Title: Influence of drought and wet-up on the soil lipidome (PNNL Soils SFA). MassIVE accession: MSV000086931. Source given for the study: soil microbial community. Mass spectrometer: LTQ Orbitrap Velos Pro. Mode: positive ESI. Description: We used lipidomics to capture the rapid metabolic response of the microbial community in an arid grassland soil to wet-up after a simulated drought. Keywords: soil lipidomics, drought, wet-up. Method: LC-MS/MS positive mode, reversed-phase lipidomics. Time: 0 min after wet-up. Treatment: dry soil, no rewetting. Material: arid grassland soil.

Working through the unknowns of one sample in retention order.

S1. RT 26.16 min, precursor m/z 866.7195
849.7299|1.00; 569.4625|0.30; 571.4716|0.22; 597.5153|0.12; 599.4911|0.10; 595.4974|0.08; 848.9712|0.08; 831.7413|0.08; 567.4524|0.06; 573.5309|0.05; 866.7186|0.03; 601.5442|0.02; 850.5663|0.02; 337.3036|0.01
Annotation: The ion is C55H96NO6+. Some main peaks are unassigned, so the spectrum may be mixed.

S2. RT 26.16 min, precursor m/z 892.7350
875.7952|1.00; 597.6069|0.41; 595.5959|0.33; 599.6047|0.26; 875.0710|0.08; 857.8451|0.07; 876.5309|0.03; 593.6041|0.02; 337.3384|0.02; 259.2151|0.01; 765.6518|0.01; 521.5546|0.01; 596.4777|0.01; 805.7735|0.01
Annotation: Ion formula probably C57H98NO6+. Some main peaks are unassigned, so the spectrum may be mixed.

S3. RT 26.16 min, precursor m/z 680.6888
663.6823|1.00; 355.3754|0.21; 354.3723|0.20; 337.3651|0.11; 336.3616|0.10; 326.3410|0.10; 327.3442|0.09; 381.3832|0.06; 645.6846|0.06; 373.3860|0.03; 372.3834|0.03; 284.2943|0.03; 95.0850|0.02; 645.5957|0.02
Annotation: Fragment formulas: 354.3723 C23H48NO+, 336.3616 C23H46N+. The ion is C44H90NO3+.

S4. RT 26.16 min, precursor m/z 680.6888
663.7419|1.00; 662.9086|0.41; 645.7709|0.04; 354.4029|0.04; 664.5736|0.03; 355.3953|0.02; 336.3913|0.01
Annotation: Likely inorganic or metal-containing ion. Estimated probability 0.65.

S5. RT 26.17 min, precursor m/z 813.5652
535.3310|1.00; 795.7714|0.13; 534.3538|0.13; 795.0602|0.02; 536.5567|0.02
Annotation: Likely formula C53H72N4O3 ([M+H]+, ion C53H73N4O3+). A better scan would help confirm this. Estimated probability 0.77.
Structure candidates for C53H72N4O3 [M+H]+, most likely first: C=CC1=C(C)C2=NC1=CC1=NC(=CC3=C(C)C4=C(O)CC(=C5NC(=C2)C(C)C5CCC(=O)OCC=C(C)CCCC(C)CCCC(C)CCCC(C)C)C4=N3)C(CC)=C1C, p=0.33 | none of these, p=0.67

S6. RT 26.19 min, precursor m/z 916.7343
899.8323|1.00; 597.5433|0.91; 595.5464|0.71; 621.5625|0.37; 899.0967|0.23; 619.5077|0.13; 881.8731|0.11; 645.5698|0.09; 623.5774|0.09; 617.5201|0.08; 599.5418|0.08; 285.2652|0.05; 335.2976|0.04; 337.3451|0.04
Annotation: Fragments: 619.5077 C42H67O3+, 597.5433 C37H73O5+, 337.3451 C23H45O+. Ion formula probably C59H98NO6+.

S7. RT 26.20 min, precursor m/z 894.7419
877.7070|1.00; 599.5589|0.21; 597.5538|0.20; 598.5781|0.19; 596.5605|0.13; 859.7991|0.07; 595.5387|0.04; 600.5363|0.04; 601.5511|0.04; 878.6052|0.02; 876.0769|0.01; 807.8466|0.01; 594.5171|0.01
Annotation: Ion formula probably C57H98NO6+. The selected precursor is its M+2 isotope peak.

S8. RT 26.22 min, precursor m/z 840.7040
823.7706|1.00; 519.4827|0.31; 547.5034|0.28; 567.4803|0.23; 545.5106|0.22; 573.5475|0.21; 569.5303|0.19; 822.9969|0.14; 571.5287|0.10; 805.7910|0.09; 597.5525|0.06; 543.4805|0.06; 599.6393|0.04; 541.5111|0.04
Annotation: Fragment formulas: 571.5287 C35H71O5+, 545.5106 C33H69O5+. Ion formula probably C53H94NO6+.

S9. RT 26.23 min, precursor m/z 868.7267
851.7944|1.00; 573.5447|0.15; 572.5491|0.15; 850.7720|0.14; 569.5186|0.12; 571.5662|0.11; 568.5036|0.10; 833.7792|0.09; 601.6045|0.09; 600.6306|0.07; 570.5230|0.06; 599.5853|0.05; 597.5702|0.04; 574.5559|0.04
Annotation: The ion is C55H96NO6+. The selected precursor is its M+2 isotope peak.

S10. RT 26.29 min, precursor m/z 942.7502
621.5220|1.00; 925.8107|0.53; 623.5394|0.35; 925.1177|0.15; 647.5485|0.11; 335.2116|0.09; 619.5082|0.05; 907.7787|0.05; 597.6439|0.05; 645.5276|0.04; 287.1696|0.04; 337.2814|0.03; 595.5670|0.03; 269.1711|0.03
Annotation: Fragment formulas: 623.5394 C42H71O3+, 621.5220 C42H69O3+, 619.5082 C42H67O3+. Ion formula probably C61H100NO6+.

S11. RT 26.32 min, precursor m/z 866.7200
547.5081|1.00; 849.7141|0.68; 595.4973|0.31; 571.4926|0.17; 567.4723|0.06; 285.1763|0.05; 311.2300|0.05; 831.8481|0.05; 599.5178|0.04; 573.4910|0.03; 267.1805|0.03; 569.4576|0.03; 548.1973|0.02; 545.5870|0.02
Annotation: The ion is C55H96NO6+. Class: Glycerolipids. A better scan would help confirm this. Estimated probability 0.98.

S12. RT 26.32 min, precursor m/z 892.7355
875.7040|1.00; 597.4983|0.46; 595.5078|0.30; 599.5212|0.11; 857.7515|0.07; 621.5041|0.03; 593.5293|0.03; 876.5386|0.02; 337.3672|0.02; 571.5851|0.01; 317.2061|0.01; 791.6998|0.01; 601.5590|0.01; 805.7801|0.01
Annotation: Ion formula probably C57H98NO6+. A better scan would help confirm this.

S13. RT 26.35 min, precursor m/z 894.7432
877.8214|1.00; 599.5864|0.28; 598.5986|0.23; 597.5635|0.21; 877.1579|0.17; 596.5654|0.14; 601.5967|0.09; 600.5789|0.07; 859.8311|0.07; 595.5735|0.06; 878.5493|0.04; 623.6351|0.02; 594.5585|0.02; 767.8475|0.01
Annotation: Ion formula probably C57H98NO6+. The selected precursor is its M+2 isotope peak.

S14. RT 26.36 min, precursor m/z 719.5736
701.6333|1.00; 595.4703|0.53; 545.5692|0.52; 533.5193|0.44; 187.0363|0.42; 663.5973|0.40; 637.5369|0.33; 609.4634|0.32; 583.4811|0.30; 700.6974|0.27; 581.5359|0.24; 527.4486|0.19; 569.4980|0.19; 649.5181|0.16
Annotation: The ion is C51H75O2+. A better scan would help confirm this.

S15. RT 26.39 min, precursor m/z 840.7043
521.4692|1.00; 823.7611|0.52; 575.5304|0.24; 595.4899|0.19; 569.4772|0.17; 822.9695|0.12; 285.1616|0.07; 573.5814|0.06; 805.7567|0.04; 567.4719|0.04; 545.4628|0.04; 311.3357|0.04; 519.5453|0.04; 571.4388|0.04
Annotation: Assigned ions: 595.4899 C36H67O6+, 569.4772 C34H65O6+, 521.4692 C37H61O+. Likely formula C53H90O6 ([M+NH4]+, ion C53H94NO6+). Estimated probability 0.79.
